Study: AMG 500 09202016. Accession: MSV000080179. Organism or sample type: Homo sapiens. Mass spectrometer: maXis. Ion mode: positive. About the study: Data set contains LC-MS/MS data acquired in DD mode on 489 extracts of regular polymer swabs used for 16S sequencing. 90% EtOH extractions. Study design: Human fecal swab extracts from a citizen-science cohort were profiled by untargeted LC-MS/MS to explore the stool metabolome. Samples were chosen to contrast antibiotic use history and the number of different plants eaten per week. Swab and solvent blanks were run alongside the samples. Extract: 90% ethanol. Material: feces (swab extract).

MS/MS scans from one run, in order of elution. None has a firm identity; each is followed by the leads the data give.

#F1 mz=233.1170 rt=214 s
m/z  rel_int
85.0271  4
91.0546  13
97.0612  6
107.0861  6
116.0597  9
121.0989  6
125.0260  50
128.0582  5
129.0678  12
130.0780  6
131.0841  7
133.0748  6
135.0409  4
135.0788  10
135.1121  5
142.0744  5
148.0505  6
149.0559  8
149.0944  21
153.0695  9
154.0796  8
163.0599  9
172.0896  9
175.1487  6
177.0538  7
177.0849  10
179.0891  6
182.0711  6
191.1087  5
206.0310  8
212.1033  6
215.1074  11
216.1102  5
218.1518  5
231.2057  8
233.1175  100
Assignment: The ion is C14H17O3+.

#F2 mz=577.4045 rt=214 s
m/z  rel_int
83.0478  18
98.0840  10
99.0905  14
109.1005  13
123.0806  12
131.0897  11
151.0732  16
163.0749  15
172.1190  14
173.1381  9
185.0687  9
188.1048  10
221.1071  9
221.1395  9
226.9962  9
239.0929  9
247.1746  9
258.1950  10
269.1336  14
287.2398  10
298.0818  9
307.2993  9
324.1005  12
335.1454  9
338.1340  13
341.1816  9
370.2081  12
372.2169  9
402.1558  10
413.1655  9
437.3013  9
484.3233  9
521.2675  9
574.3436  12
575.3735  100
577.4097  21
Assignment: By mass alone: 173.1381 C7H17N4O+, 123.0806 C8H11O+, 109.1005 C8H13+, 99.0905 C5H11N2+.

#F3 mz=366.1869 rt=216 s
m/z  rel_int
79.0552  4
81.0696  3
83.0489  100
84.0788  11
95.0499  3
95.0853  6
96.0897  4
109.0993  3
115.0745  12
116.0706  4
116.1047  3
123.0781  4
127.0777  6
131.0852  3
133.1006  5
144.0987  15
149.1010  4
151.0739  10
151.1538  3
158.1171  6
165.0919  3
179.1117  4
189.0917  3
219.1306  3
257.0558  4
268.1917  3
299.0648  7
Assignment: By mass alone: 133.1006 C10H13+, 95.0853 C7H11+.

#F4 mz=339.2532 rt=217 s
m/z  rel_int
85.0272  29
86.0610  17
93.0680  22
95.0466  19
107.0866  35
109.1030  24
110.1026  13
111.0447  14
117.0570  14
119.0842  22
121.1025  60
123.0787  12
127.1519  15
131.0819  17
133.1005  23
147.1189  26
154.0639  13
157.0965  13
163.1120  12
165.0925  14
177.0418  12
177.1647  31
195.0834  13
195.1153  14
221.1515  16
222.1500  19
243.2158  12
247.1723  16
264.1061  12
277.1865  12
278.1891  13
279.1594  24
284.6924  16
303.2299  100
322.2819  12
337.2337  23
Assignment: By mass alone: 163.1120 C11H15O+, 133.1005 C10H13+, 111.0447 C6H7O2+, 86.0610 C4H8NO+.

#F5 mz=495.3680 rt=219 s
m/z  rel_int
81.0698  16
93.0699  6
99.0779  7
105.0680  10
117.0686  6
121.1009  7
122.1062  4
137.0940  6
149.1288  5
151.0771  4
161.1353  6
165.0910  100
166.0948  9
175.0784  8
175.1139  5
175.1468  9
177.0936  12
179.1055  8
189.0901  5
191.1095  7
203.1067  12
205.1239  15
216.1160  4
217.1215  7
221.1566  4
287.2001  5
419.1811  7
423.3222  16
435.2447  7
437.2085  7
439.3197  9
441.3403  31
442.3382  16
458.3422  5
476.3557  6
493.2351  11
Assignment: Ion formula probably C29H51O6+.
Annotated peaks: 423.3222 = C29H43O2+ loss of H8O4 | 217.1215 = C14H17O2+ | 203.1067 = C13H15O2+ | 189.0901 = C12H13O2+ | 179.1055 = C11H15O2+ | 175.1468 = C13H19+ | 165.0910 = C10H13O2+ | 121.1009 = C9H13+ | 117.0686 = C9H9+ | 93.0699 = C7H9+ | 81.0698 = C6H9+

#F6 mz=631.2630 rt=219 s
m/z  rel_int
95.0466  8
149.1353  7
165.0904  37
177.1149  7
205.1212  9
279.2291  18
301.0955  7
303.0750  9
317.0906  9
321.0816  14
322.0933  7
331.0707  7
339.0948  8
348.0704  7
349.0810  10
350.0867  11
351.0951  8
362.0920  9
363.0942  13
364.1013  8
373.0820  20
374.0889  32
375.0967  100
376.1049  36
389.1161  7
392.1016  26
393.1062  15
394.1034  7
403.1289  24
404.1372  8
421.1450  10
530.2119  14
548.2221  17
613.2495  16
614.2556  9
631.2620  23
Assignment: Ranked ion formulas (unconfirmed): C33H40N2NaO9+ (100% of fragment height). Neutral losses: H2O to 613.2495.

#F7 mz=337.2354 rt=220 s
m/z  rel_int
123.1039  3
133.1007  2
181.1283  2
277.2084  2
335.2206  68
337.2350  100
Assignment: Ion formula probably C18H34NaO4+. This ion alone may not settle the call.

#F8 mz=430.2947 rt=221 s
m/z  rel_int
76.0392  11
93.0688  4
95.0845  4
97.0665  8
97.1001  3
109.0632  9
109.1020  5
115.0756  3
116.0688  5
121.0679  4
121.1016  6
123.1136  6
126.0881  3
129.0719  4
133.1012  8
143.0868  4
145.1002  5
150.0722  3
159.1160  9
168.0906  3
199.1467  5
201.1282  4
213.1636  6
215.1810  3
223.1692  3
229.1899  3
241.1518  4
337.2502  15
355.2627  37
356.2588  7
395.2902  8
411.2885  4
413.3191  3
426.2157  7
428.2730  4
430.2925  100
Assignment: C26H40NO4+; most likely C26H39NO4 as [M+H]+. No structure assigned. Likely class: Steroids and steroid derivatives.
Annotated peaks: 430.2925 = precursor | 356.2588 = C23H34NO2+ loss of C3H6O2 | 355.2627 = C24H35O2+ loss of C2H5NO2 | 337.2502 = C24H33O+ loss of C2H7NO3 | 223.1692 = C14H23O2+ | 213.1636 = C16H21+ | 201.1282 = C14H17O+ | 199.1467 = C15H19+ | 159.1160 = C12H15+ | 145.1002 = C11H13+ | 133.1012 = C10H13+ | 121.1016 = C9H13+ | 115.0756 = C6H11O2+ | 109.1020 = C8H13+ | 97.1001 = C7H13+ | 95.0845 = C7H11+ | 93.0688 = C7H9+ | 76.0392 = C2H6NO2+
Chance of each structure for C26H39NO4 [M+H]+: CC(CCC(=O)NCC(=O)O)C1CCC2C3CCC4=CC(=O)CCC4(C)C3CCC12C (in silico) 0.22 | none of these 0.78

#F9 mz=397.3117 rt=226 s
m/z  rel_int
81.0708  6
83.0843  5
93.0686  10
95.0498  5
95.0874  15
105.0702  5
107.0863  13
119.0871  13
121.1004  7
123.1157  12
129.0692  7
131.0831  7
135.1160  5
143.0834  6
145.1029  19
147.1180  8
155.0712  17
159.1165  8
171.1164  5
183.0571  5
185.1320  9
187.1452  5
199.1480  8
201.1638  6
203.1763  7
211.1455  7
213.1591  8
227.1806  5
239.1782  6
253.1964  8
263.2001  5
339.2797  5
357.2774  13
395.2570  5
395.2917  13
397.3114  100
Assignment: Ion formula probably C27H41O2+.

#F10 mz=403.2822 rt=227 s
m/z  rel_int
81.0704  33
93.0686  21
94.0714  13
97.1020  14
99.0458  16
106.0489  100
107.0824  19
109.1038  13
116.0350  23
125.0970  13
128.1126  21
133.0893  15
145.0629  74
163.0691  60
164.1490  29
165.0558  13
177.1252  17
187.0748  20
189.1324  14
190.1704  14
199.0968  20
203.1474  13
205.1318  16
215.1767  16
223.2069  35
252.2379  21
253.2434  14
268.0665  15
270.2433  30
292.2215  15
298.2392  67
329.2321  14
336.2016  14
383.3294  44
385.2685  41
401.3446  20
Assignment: By mass alone: 106.0489 C3H8NO3+, 97.1020 C7H13+, 81.0704 C6H9+.

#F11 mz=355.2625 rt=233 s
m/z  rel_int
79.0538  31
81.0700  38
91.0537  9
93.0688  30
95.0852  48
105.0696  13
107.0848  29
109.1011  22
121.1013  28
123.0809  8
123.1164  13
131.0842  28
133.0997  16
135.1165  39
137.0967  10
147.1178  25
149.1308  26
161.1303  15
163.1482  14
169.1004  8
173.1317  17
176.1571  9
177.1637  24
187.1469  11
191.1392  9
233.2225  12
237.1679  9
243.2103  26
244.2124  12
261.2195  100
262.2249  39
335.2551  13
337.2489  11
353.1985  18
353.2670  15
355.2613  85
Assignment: Ion formula probably C24H35O2+.
Annotated peaks: 355.2613 = precursor | 261.2195 = C18H29O+ loss of C6H6O | 243.2103 = C18H27+ | 187.1469 = C14H19+ | 177.1637 = C13H21+ | 173.1317 = C13H17+ | 169.1004 = C13H13+ | 163.1482 = C12H19+ | 137.0967 = C9H13O+ | 135.1165 = C10H15+ | 133.0997 = C10H13+ | 131.0842 = C10H11+ | 123.1164 = C9H15+ | 123.0809 = C8H11O+ | 121.1013 = C9H13+ | 109.1011 = C8H13+ | 107.0848 = C8H11+ | 105.0696 = C8H9+ | 95.0852 = C7H11+ | 93.0688 = C7H9+ | 91.0537 = C7H7+ | 81.0700 = C6H9+ | 79.0538 = C6H7+

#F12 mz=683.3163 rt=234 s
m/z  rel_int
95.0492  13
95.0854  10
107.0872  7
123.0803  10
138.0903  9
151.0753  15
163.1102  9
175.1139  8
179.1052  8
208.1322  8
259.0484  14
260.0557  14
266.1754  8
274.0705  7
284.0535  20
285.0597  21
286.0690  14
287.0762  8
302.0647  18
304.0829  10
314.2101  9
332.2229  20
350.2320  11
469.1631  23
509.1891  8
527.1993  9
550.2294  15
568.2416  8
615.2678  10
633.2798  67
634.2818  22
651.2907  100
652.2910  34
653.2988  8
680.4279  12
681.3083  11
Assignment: Neutral losses: CH4O to 651.2907. By mass alone: 95.0854 C7H11+.

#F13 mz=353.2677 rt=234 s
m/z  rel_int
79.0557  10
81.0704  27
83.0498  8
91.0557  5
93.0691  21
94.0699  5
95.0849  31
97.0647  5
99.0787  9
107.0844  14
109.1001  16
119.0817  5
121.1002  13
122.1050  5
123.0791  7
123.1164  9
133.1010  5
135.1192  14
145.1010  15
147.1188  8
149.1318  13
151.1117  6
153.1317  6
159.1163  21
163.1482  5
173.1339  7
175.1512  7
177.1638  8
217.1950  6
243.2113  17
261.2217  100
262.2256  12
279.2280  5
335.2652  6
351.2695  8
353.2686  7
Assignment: Probably MG 18:3, C21H36O4, as [M+H]+.
Annotated peaks: 353.2686 = precursor | 261.2217 = C18H29O+ loss of C3H8O3 | 243.2113 = C18H27+ | 217.1950 = C16H25+ | 177.1638 = C13H21+ | 163.1482 = C12H19+ | 159.1163 = C12H15+ | 151.1117 = C10H15O+ | 149.1318 = C11H17+ | 145.1010 = C11H13+ | 133.1010 = C10H13+ | 123.1164 = C9H15+ | 123.0791 = C8H11O+ | 121.1002 = C9H13+ | 109.1001 = C8H13+ | 107.0844 = C8H11+ | 97.0647 = C6H9O+ | 95.0849 = C7H11+ | 93.0691 = C7H9+ | 83.0498 = C5H7O+ | 81.0704 = C6H9+

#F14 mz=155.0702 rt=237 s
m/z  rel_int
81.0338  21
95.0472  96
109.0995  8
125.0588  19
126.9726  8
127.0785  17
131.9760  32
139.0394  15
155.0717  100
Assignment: Neutral losses: CH2O to 125.0588. By mass alone: 139.0394 C7H7O3+, 81.0338 C5H5O+.

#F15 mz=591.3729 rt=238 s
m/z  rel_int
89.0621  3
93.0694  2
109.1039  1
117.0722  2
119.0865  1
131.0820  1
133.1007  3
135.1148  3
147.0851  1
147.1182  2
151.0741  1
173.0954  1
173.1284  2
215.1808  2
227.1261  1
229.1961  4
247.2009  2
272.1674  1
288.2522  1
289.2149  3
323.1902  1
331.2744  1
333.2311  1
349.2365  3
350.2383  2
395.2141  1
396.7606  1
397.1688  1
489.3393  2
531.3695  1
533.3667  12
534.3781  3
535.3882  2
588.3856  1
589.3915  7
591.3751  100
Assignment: By mass alone: 133.1007 C10H13+, 93.0694 C7H9+.

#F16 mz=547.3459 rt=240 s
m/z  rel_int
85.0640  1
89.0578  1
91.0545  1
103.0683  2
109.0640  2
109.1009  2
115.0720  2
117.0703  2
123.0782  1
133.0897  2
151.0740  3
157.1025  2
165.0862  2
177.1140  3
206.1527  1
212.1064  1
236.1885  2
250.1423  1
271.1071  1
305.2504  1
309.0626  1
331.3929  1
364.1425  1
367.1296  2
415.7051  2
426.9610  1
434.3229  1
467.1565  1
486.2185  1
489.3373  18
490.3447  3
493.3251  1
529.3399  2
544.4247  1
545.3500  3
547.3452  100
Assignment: By mass alone: 117.0703 C9H9+, 109.1009 C8H13+, 91.0545 C7H7+.
